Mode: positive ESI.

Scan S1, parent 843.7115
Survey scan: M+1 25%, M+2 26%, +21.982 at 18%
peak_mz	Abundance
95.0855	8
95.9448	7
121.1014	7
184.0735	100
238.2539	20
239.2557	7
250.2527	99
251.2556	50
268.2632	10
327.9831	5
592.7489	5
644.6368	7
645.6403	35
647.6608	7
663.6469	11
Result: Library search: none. No confident formula. Losses from the precursor: C6H12O6 to 663.6469. By mass alone: 121.1014 C9H13+, 95.0855 C7H11+. Eluted at 18.2 min. Collision energy 30.

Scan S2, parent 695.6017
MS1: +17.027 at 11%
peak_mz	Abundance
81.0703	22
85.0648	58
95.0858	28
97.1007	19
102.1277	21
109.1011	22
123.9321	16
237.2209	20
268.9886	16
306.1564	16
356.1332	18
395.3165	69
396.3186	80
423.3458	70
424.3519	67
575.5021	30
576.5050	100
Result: Composition C42H80NO6+; not identified further. The selected precursor is its M+1 isotope peak. Eluted at 18.2 min. Collision energy 30.

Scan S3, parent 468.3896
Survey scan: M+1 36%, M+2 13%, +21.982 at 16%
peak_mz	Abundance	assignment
88.1121	90
89.0596	100
96.0673	33
101.0593	27	C5H9O2+
102.1275	32
133.0856	63
177.1125	36
283.1760	64
Result: Tentative composition C24H54NO7+. Confidence 0.77. Eluted at 18.2 min. Collision energy 30.

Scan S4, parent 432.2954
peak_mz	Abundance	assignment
60.9485	6
74.0965	10	C4H12N+
88.1119	100	C5H14N+
102.1274	18	C6H16N+
102.9165	5
133.8823	6
159.0647	8	C7H11O4+
Result: Tentative composition C22H42NO7+. Confidence 0.72. The spectrum may be mixed. Eluted at 18.2 min. Collision energy 30.
Ranked candidates for C22H38O7 [M+NH4]+: Ascorbyl palmitate, CCCCCCCCCCCCCCCC(=O)OCC(O)C1OC(=O)C(O)=C1O 14%; something else 86%

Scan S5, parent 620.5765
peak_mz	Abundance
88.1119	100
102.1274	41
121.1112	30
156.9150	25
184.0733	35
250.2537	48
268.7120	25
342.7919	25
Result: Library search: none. No confident formula. By mass alone: 102.1274 C6H16N+, 88.1119 C5H14N+. The spectrum may be mixed. Eluted at 18.2 min. Collision energy 30.

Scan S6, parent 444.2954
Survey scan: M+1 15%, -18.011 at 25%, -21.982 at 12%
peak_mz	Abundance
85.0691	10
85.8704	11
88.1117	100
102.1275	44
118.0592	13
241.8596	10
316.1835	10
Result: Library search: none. Ranked ion formulas (unconfirmed): C23H42NO7+ (score 0.41, explains 50%). By mass alone: 102.1275 C6H16N+, 88.1117 C5H14N+. Eluted at 18.2 min. Collision energy 30.

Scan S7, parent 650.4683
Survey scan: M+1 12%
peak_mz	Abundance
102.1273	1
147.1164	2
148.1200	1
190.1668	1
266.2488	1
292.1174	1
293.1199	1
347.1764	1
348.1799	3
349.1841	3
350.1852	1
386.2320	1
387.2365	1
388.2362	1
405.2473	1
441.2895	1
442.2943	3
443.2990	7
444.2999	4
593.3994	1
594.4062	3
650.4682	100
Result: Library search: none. No confident formula. Losses from the precursor: C4H8 to 594.4062. By mass alone: 147.1164 C11H15+, 102.1273 C6H16N+. Eluted at 18.2 min. Collision energy 30.

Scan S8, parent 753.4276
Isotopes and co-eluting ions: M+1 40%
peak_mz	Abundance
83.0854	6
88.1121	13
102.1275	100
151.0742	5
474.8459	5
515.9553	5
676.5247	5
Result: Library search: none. No confident formula. By mass alone: 102.1275 C6H16N+, 88.1121 C5H14N+, 83.0854 C6H11+. Eluted at 18.2 min. Collision energy 30.

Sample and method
Mass spectrometer: Thermo Orbitrap ID-X Tribrid
Method: positive mode lipidomics, C18
Run type: pooled QC
Sample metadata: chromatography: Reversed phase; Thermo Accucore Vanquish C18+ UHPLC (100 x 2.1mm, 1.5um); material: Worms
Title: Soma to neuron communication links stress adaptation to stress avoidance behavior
